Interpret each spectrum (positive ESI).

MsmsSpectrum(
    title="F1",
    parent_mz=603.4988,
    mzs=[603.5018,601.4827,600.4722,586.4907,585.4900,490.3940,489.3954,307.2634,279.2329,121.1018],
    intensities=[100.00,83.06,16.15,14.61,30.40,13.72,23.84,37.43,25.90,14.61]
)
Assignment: Best ion formula, uncertain: C38H67O5+. Estimated probability 0.83. Retention time: 12.6 min.
Annotated peaks: 121.1018 = C9H13+ | 279.2329 = C18H31O2+ | 307.2634 = C20H35O2+ | 489.3954 = C31H53O4+ | 585.4900 = C38H65O4+ loss of H2O | 603.5018 = C38H67O5+ precursor
Structure candidates for C38H66O5 [M+H]+, most likely first: 1-(3-hexadecanoyl-2,4,6-trihydroxyphenyl)hexadecan-1-one, CCCCCCCCCCCCCCCC(=O)c1c(O)cc(O)c(C(=O)CCCCCCCCCCCCCCC)c1O: 15% | other: 85%

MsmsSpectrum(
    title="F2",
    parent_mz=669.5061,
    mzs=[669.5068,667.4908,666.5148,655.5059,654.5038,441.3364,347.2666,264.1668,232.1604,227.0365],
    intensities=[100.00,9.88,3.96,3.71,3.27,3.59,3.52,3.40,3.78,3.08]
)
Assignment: No confident formula. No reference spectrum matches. Retention time: 12.6 min.

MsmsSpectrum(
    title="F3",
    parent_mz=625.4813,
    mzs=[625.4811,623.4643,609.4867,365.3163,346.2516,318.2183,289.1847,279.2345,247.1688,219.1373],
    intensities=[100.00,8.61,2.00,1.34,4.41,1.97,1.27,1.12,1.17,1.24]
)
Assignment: Composition C38H66NaO5+; not identified further. Another ion of the same compound would help confirm this. Retention time: 12.6 min.

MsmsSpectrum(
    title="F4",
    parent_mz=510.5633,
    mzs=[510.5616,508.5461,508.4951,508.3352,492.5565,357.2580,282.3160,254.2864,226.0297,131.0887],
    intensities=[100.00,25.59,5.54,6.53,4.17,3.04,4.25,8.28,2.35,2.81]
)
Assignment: Composition C34H72NO+; not identified further. A better scan would help confirm this. Retention time: 12.6 min.

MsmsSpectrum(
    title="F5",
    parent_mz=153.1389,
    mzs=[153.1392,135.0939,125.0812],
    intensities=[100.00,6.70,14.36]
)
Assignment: Best ion formula, uncertain: C9H17N2+. A better scan would help confirm this. Retention time: 12.6 min.

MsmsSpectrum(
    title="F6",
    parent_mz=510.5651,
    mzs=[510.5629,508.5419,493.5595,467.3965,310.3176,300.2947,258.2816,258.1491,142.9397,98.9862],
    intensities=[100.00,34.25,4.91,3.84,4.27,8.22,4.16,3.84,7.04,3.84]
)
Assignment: Composition C34H72NO+; not identified further. A better scan would help confirm this. Retention time: 12.7 min.

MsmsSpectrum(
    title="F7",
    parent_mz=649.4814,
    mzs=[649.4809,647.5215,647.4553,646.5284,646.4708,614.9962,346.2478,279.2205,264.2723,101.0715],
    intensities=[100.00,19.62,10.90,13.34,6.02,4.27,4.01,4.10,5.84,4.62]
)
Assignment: By mass alone: 101.0715 C4H9N2O+. No confident formula. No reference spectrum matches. Retention time: 12.7 min.

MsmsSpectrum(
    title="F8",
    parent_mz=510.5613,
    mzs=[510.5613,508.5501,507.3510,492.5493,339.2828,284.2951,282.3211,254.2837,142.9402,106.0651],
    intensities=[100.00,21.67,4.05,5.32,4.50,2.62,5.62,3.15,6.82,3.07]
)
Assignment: Best ion formula, uncertain: C34H72NO+. Retention time: 12.7 min.

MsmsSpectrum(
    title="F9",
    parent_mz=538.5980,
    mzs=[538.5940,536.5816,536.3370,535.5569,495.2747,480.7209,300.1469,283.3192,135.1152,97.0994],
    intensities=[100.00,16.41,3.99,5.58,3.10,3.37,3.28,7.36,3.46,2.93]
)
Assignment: By mass alone: 97.0994 C7H13+. No confident formula. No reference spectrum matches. Retention time: 12.7 min.

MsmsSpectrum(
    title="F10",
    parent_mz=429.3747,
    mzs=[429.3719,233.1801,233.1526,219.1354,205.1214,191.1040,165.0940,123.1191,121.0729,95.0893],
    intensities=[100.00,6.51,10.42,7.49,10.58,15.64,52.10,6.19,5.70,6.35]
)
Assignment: Best ion formula, uncertain: C29H49O2+. Retention time: 12.7 min.

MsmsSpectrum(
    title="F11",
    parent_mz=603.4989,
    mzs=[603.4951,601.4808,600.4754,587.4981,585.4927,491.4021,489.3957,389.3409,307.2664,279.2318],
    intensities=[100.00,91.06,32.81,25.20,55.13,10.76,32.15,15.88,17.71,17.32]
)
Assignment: Best ion formula, uncertain: C38H67O5+. Retention time: 12.7 min.

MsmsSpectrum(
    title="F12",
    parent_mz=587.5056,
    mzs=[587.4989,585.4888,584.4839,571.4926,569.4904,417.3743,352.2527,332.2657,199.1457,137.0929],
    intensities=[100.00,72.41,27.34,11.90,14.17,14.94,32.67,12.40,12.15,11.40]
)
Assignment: Best ion formula, uncertain: C38H67O4+. A better scan would help confirm this. Retention time: 12.7 min.

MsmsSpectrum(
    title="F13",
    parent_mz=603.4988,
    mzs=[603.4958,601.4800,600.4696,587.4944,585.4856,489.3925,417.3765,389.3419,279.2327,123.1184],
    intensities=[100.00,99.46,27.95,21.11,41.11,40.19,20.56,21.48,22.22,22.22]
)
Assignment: Best ion formula, uncertain: C38H67O5+. Estimated probability 0.84. Retention time: 12.7 min.
Annotated peaks: 123.1184 = C9H15+ | 279.2327 = C18H31O2+ | 389.3419 = C26H45O2+ | 417.3765 = C28H49O2+ | 489.3925 = C31H53O4+ | 585.4856 = C38H65O4+ loss of H2O | 603.4958 = C38H67O5+ precursor

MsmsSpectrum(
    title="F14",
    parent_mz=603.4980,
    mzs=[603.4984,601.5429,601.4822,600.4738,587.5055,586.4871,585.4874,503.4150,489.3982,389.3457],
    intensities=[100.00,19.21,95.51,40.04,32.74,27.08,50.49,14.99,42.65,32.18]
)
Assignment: Best ion formula, uncertain: C38H67O5+. Retention time: 12.8 min.

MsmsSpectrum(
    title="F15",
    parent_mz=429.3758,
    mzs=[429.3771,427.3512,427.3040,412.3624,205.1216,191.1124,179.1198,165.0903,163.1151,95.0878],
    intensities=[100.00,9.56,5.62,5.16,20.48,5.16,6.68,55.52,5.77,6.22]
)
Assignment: Best ion formula, uncertain: C29H49O2+. Estimated probability 0.58. Retention time: 12.8 min.
Annotated peaks: 165.0903 = C10H13O2+ | 205.1216 = C13H17O2+ | 429.3771 = C29H49O2+ precursor

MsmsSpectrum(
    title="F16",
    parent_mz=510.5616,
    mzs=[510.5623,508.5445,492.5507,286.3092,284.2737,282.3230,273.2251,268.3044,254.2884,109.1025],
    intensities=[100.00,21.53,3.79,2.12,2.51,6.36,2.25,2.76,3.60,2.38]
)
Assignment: Losses from the precursor: H2O to 492.5507. Ranked ion formulas (unconfirmed): C34H72NO+ (score 0.62, explains 49%). The first would be C34H71NO as [M+H]+. If C34H72NO+: fragments: 492.5507 C34H70N+, 286.3092 C18H40NO+, 109.1025 C8H13+. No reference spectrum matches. Retention time: 12.8 min.

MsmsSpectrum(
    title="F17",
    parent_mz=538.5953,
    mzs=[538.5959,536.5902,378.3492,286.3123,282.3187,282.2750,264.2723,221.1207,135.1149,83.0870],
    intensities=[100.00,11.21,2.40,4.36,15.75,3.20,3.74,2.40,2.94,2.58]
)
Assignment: By mass alone: 83.0870 C6H11+. No confident formula. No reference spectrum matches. Retention time: 12.8 min.

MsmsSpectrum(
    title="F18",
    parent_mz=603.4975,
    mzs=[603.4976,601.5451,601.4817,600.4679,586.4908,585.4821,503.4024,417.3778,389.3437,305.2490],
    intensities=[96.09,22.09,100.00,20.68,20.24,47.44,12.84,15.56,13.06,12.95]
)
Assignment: Best ion formula, uncertain: C38H67O5+. Retention time: 12.8 min.

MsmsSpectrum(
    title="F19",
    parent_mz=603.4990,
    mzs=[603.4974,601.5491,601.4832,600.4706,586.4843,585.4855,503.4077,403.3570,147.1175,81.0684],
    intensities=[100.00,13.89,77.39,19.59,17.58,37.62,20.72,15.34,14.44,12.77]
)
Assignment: Best ion formula, uncertain: C38H67O5+. Retention time: 12.8 min.

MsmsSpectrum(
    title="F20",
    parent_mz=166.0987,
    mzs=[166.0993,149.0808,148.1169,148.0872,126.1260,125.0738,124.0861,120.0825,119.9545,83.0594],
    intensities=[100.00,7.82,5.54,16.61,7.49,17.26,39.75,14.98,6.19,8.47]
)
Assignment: Best ion formula, uncertain: C8H12N3O+. A better scan would help confirm this. Estimated probability 0.89. Retention time: 12.8 min.
Annotated peaks: 83.0594 = C4H7N2+ loss of C4H5NO | 124.0861 = C6H10N3+ loss of C2H2O | 148.0872 = C8H10N3+ loss of H2O | 166.0993 = C8H12N3O+ precursor

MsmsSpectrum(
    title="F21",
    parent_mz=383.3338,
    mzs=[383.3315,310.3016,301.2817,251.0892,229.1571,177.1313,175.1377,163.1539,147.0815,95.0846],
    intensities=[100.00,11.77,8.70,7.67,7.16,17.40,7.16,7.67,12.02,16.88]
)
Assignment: Best ion formula, uncertain: C27H43O+. A better scan would help confirm this. Retention time: 12.8 min.

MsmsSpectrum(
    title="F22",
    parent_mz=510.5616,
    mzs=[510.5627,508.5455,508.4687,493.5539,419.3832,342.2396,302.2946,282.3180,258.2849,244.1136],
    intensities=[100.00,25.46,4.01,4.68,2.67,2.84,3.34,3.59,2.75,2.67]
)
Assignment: Ranked ion formulas (unconfirmed): C34H72NO+ (score 0.27, explains 38%). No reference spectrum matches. Retention time: 12.8 min.

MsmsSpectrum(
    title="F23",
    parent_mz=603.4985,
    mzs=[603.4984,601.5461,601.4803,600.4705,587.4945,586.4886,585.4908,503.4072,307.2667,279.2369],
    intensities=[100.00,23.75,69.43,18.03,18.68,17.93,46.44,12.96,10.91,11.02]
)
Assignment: Best ion formula, uncertain: C38H67O5+. Retention time: 12.8 min.

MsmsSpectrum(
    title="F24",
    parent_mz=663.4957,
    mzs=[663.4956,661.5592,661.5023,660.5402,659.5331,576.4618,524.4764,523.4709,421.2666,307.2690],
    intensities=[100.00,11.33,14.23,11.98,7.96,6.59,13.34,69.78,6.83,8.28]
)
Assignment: C36H72O8P+; most likely C36H71O8P as [M+H]+. No structure assigned. Class: Glycerophospholipids. Estimated probability 0.83. Retention time: 12.9 min.
Annotated peaks: 421.2666 = C21H42O6P+ | 523.4709 = C33H63O4+ | 663.4956 = C36H72O8P+ precursor
Structure candidates for C36H71O8P [M+H]+, most likely first: CCCCCCCCCCCCCCC(=O)OCC(COP(=O)(O)OCCC)OC(=O)CCCCCCCCCCCCCC: 20% | CCCCCCCCCCCCCCCC(=O)OCC(COP(=O)(O)OCCC)OC(=O)CCCCCCCCCCCCC: 14% | CCCCCCCCCCCCCCCC(=O)OC(COC(=O)CCCCCCCCCCCCCC)COP(=O)(O)OCC: 3% | other: 63%

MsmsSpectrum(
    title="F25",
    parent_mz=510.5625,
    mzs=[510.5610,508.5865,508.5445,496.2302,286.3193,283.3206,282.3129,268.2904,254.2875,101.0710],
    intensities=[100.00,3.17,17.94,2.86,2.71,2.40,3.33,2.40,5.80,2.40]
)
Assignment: Composition C34H72NO+; not identified further. A better scan would help confirm this. Retention time: 12.9 min.

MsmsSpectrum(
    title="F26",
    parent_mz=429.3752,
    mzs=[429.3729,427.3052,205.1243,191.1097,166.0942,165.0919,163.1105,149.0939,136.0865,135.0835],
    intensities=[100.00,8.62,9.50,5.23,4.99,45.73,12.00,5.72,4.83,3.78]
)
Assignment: Best ion formula, uncertain: C29H49O2+. Estimated probability 0.63. Retention time: 12.9 min.
Annotated peaks: 163.1105 = C11H15O+ | 165.0919 = C10H13O2+ | 205.1243 = C13H17O2+ | 429.3729 = C29H49O2+ precursor

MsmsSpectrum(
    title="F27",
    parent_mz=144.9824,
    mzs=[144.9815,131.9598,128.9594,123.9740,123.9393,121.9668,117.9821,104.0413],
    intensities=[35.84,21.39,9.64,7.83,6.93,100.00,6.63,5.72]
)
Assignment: Best ion formula, uncertain: C5H2N2NaS+. A better scan would help confirm this. Much of the strong signal is not assigned to this ion. Retention time: 12.9 min.

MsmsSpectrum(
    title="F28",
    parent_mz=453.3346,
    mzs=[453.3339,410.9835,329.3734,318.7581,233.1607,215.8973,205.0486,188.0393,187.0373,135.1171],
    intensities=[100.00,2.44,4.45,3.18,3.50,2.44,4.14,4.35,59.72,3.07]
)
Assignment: Best ion formula, uncertain: C30H45O3+. A better scan would help confirm this. Estimated probability 0.75. Retention time: 12.9 min.
Annotated peaks: 135.1171 = C10H15+ | 187.0373 = C11H7O3+ | 453.3339 = C30H45O3+ precursor

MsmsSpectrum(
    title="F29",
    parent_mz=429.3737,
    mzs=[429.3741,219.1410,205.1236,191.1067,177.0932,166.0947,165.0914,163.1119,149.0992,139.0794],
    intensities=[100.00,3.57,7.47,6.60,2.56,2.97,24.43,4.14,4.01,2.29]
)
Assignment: Composition C29H49O2+; not identified further. A better scan would help confirm this. Estimated probability 0.97. Retention time: 12.9 min.
Annotated peaks: 163.1119 = C11H15O+ | 165.0914 = C10H13O2+ | 191.1067 = C12H15O2+ | 205.1236 = C13H17O2+ | 429.3741 = C29H49O2+ precursor

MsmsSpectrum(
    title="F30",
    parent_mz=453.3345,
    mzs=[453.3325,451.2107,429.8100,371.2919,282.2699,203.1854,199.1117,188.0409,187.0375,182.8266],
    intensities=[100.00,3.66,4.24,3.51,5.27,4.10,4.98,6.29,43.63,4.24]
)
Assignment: Best ion formula, uncertain: C30H45O3+. A better scan would help confirm this. Estimated probability 0.75. Retention time: 12.9 min.
Annotated peaks: 187.0375 = C11H7O3+ | 199.1117 = C14H15O+ | 371.2919 = C25H39O2+ loss of C5H6O | 453.3325 = C30H45O3+ precursor

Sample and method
Species: Mus musculus
Acquired on: maXis
Study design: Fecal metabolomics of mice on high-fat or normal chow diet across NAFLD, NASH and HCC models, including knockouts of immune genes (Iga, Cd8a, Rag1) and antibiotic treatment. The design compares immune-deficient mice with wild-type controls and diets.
This injection: material: feces; antibiotics: none; treatment: high-fat diet; extract: ethanol-water (9:1); genotype: Cd8a knockout; health: NASH, obesity, CD8KO; time: 6 months; method: reverse phase C18, ESI positive, maXis Impact HD; strain: C57Bl/6
Data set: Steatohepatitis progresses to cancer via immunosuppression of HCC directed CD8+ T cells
